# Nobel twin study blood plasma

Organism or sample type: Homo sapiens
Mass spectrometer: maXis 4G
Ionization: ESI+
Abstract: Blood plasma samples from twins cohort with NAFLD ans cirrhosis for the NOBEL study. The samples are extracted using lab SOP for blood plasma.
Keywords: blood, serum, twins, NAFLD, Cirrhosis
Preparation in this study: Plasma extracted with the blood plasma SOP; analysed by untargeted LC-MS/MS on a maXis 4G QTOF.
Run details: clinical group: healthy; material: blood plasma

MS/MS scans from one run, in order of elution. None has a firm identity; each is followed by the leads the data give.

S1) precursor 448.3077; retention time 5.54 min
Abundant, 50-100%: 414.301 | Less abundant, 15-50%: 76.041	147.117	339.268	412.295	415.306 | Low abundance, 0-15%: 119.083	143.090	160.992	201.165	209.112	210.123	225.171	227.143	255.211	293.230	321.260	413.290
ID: Ion formula C26H42NO5+; adduct and structure open.

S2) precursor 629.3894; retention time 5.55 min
Abundant, 50-100%: 432.312 | Less abundant, 15-50%: 299.141	339.269 [C24H35O+]	399.325	414.302	433.311 [C30H41O2+]	450.320	451.323 | Low abundance, 0-15%: 76.040	145.102 [C11H13+]	147.118 [C11H15+]	159.118 [C12H15+]	173.132 [C13H17+]	215.178	227.181 [C17H23+]	321.258 [C24H33+]	415.307 [C23H43O6+]	417.336
ID: C33H57O11+; most likely C33H56O11 as [M+H]+. No structure assigned. Likely class: Steroids and steroid derivatives. A better scan would help confirm this. Confidence 0.79.

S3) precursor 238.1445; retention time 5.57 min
Abundant, 50-100%: 178.123 [C11H16NO+ (loss of C2H4O2)]	238.145 [C13H20NO3+ (precursor)] | Low abundance, 0-15%: 109.065	119.085	121.089	136.113 [C9H14N+]	137.097 [C9H13O+]	148.077 [C9H10NO+ (loss of C4H10O2)]	179.126
ID: C13H20NO3+; most likely C13H19NO3 as [M+H]+. No structure assigned. Confidence 0.86.

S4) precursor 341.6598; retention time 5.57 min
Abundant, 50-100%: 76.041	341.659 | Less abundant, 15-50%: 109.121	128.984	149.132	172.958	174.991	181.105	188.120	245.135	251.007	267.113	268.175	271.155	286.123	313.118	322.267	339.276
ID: Formula: undetermined. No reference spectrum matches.

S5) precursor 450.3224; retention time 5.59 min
Abundant, 50-100%: 432.311 [C26H42NO4+ (loss of H2O)] | Less abundant, 15-50%: 76.040 [C2H6NO2+]	321.255	339.268	414.303 [C26H40NO3+ (loss of 2 H2O)]	433.311 | Low abundance, 0-15%: 107.086 [C8H11+]	147.117 [C11H15+]	149.133 [C11H17+]	173.137	175.152	252.162 [C14H22NO3+]	259.199	274.223	279.206	340.276 [C24H36O+•]	415.298	434.315
ID: Likely Glycoursodeoxycholic acid, CC(CCC(=O)NCC(=O)O)C1CCC2C3C(O)CC4CC(O)CCC4(C)C3CCC12C or a close isomer (C26H43NO5, [M+H]+). Likely class: Steroids and steroid derivatives. Confidence 0.84.

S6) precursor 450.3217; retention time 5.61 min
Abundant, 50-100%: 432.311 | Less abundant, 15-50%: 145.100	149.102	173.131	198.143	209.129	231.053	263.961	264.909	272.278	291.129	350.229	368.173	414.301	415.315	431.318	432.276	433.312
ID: Tentatively glycodeoxycholic acid, CC(CCC(=O)NCC(=O)O)C1CCC2C3CCC4CC(O)CCC4(C)C3CC(O)C12C or a related isomer (C26H43NO5, [M+H]+). Some main peaks are unassigned, so the spectrum may be mixed.

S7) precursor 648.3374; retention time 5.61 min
Abundant, 50-100%: 472.304 [C26H43NNaO5+]	648.338 [C32H51NNaO11+ (precursor)] | Less abundant, 15-50%: 299.138 [C14H21NO6+•]	473.314 [C25H45O8+] | Low abundance, 0-15%: 141.023	173.135	205.091 [C15H11N+•]	213.161	271.108	300.143	327.143 [C14H24NaO7+]	432.305	443.143	445.162	514.312	557.823	558.320	632.881
ID: C32H51NNaO11+; most likely C32H51NO11 as [M+Na]+. No structure assigned. A better scan would help confirm this. Confidence 0.73.
Structure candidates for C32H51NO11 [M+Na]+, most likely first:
- CC(CCC(=O)NCC(=O)O)C1CCC2C3CCC4CC(OC5OC(C(=O)O)C(O)C(O)C5O)CCC4(C)C3CC(O)C12C (in silico) (0.08)
- Glycochenodeoxycholic acid 3-glucuronide, CC(CCC(=O)NCC(=O)O)C1CCC2C3C(O)CC4CC(OC5OC(C(=O)O)C(O)C(O)C5O)CCC4(C)C3CCC12C (0.04)
- not listed (0.88)

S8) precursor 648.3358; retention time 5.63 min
Abundant, 50-100%: 472.301	648.334 [C32H51NNaO11+ (precursor)] | Less abundant, 15-50%: 253.102	289.119	299.100 [C10H19O10+]	299.138 [C14H21NO6+•]	300.143 [C12H23NNaO6+]	301.128	315.137	325.123	333.908	397.141	425.126	443.149	445.171	473.305	475.331 [C25H47O8+]	613.242
ID: C32H51NNaO11+; most likely C32H51NO11 as [M+Na]+. No structure assigned. A better scan would help confirm this. Confidence 0.73.
Structure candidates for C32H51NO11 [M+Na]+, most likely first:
- CC(CCC(=O)NCC(=O)O)C1CCC2C3CCC4CC(OC5OC(C(=O)O)C(O)C(O)C5O)CCC4(C)C3CC(O)C12C (in silico) (0.08)
- Glycochenodeoxycholic acid 3-glucuronide, CC(CCC(=O)NCC(=O)O)C1CCC2C3C(O)CC4CC(OC5OC(C(=O)O)C(O)C(O)C5O)CCC4(C)C3CCC12C (0.04)
- not listed (0.88)

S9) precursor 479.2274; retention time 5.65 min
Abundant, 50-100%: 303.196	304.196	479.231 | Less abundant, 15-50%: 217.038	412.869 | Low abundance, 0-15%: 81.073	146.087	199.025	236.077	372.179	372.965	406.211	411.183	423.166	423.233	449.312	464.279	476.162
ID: Losses from the precursor: C4H8 to 423.166, C6H8O6 to 303.196. Formula: undetermined. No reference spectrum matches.

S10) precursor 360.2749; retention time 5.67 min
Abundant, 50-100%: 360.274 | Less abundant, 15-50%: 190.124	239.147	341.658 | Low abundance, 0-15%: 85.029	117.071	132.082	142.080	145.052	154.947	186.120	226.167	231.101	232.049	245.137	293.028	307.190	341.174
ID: Ion formula probably C19H38NO5+. A better scan would help confirm this.

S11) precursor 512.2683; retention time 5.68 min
Abundant, 50-100%: 76.041 [C2H6NO2+]	321.260 [C24H33+]	339.272	512.268 [C26H42NO7S+ (precursor)] | Less abundant, 15-50%: 77.042	133.100	147.117 [C11H15+]	157.103 [C12H13+]	175.149 [C13H19+]	184.072	199.149 [C15H19+]	225.167	283.105 [C13H17NO6+•]	311.274 [C23H35+]	313.123	340.275	414.301 [C26H40NO3+ (loss of H2O4S)]	420.234 [C24H36O4S+•]
ID: Ion formula probably C26H42NO7S+. Likely class: Steroids and steroid derivatives. Confidence 0.80.
Structure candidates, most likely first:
- CC(CCC(=O)NCC(=O)O)C1CCC2C3CC=C4CC(OS(=O)(=O)O)CCC4(C)C3CCC12C as [M+H]+ (0.10)
- CC(CCC(=O)NCC(=O)O)C1CCC2C3C(O)CC4CC(OS(=O)(=O)O)CCC4(C)C3CCC12C as [M+H-H2O]+ (0.07)
- glycodeoxycholic acid 3-sulfate, CC(CCC(=O)NCC(=O)O)C1CCC2C3CCC4CC(OS(=O)(=O)O)CCC4(C)C3CC(O)C12C as [M+H-H2O]+ (0.04)
- not listed (0.79)

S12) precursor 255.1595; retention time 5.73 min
Abundant, 50-100%: 195.139 [C12H19O2+ (loss of C2H4O2)] | Less abundant, 15-50%: 255.159 [C14H23O4+ (precursor)] | Low abundance, 0-15%: 95.087	109.102 [C8H13+]	111.083	123.081 [C8H11O+]	135.082 [C9H11O+]	137.100	139.077	149.133 [C11H17+]	151.113	151.149 [C11H19+]	152.151	167.143 [C11H19O+ (loss of C3H4O3)]	191.150	193.160 [C13H21O+ (loss of CH2O3)]	196.142	237.147
ID: C14H23O4+; most likely C14H22O4 as [M+H]+. No structure assigned. Confidence 0.87.

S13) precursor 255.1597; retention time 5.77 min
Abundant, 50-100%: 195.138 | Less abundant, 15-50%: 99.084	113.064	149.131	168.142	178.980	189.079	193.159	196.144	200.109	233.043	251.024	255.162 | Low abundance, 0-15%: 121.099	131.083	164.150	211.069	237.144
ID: Ion formula probably C14H23O4+. Some main peaks are unassigned, so the spectrum may be mixed.

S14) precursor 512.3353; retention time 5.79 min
Abundant, 50-100%: 184.074 [C5H15NO4P+]	512.336 [C24H51NO8P+ (precursor)] | Low abundance, 0-15%: 76.040	86.097	124.999	185.077
ID: A weak lead: LPC 16:0;O, C24H50NO8P, [M+H]+. Confidence 0.95.

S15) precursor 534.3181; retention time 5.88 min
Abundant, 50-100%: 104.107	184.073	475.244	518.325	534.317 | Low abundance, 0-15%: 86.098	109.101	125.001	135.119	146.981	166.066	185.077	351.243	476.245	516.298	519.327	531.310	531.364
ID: By mass alone: 104.107 C5H14NO+, 86.098 C5H12N+. Formula candidates: C28H44N3O7+ (score 0.10, explains 68%). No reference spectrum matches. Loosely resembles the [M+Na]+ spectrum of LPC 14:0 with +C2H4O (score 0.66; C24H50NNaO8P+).

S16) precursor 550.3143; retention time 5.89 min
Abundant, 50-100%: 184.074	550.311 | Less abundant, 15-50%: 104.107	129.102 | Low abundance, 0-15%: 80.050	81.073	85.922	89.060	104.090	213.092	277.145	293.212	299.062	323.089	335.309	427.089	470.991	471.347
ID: By mass alone: 104.107 C5H14NO+, 89.060 C4H9O2+, 80.050 C5H6N+. Formula: undetermined. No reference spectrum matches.

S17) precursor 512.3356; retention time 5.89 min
Abundant, 50-100%: 512.336 [C24H51NO8P+ (precursor)] | Less abundant, 15-50%: 104.108 [C5H14NO+]	184.074 [C5H15NO4P+] | Low abundance, 0-15%: 86.097 [C5H12N+]	105.111	125.000 [C2H6O4P+]	185.077	258.111	311.260	494.326 [C24H49NO7P+ (loss of H2O)]	495.325
ID: A weak lead: LPC 16:0;O, C24H50NO8P, [M+H]+. Confidence 0.98.

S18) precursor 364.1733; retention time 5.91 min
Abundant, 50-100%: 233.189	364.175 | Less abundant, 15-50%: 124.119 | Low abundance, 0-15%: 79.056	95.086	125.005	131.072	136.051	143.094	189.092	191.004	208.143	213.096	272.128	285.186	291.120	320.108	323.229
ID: By mass alone: 95.086 C7H11+. Formula: undetermined. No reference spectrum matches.

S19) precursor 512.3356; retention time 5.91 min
Abundant, 50-100%: 184.074 [C5H15NO4P+]	512.336 [C24H51NO8P+ (precursor)] | Less abundant, 15-50%: 104.107 [C5H14NO+] | Low abundance, 0-15%: 86.097 [C5H12N+]	125.000 [C2H6O4P+]	185.076	258.111	311.260	494.326 [C24H49NO7P+ (loss of H2O)]
ID: A weak lead: LPC 16:0;O, C24H50NO8P, [M+H]+. Confidence 0.98.

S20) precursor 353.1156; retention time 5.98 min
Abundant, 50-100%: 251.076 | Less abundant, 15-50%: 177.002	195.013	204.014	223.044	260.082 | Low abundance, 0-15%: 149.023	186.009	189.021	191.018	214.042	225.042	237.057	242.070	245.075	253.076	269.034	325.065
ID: Reads as calcium adduct ion (CaC16H22N2O3Na+). Confidence 0.59.

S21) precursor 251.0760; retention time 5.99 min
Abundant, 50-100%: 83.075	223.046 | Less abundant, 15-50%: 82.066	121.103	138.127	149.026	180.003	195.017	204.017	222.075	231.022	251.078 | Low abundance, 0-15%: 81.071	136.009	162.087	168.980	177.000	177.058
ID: Losses from the precursor: C2H4 to 223.046. By mass alone: 81.071 C6H9+. Formula: undetermined. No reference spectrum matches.

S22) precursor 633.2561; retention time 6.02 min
Abundant, 50-100%: 633.256 [C33H37N4O9+ (precursor)] | Less abundant, 15-50%: 283.108 [C16H15N2O3+]	299.140 [C17H19N2O3+]	301.120 [C16H17N2O4+] | Low abundance, 0-15%: 185.074	212.124 [C6H18N3O5+]	226.110 [C11H16NO4+]	227.083 [C13H11N2O2+]	227.118 [C14H15N2O+]	239.119 [C15H15N2O+]	241.095 [C9H13N4O4+]	245.081	256.114	271.145 [C16H19N2O2+]	284.120 [C19H14N3+]	300.147 [C14H22NO6+]	315.133	598.238
ID: Ion formula probably C33H37N4O9+. This spectrum alone may not be enough to confirm it. Confidence 0.68.

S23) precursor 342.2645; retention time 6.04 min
Abundant, 50-100%: 342.264 [C19H36NO4+ (precursor)] | Less abundant, 15-50%: 85.029 [C4H5O2+]	240.232 [C15H30NO+] | Low abundance, 0-15%: 93.071 [C7H9+]	121.069	121.102 [C9H13+]	132.964	144.103 [C7H14NO2+]	163.154	183.180	241.236	249.187 [C16H25O2+ (loss of C3H11NO2)]	283.146	283.203	297.005	302.073	325.258	340.252
ID: Ion formula probably C19H36NO4+. Likely class: Fatty Acyls. Confidence 0.61.

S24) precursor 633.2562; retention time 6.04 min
Abundant, 50-100%: 633.259 [C33H37N4O9+ (precursor)] | Less abundant, 15-50%: 255.110	299.141 [C17H19N2O3+] | Low abundance, 0-15%: 215.087	224.105	231.114 [C13H15N2O2+]	241.103	254.120	283.104	284.115 [C13H18NO6+]	300.144	301.146	302.125 [C13H20NO7+]	315.137 [C17H19N2O4+]	341.115 [C18H17N2O5+]	384.170 [C21H24N2O5+•]	598.241	600.259
ID: Ion formula probably C33H37N4O9+. This spectrum alone may not be enough to confirm it. Confidence 0.65.

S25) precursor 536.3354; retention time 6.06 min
Abundant, 50-100%: 184.074 [C5H15NO4P+] | Less abundant, 15-50%: 518.325 [C26H49NO7P+ (loss of H2O)]	519.330 | Low abundance, 0-15%: 86.096 [C5H12N+]	125.001 [C2H6O4P+]	185.076	500.303
ID: C26H51NO8P+; most likely C26H50NO8P as [M+H]+. No structure assigned. Likely class: Glycerophospholipids. Confidence 0.79.
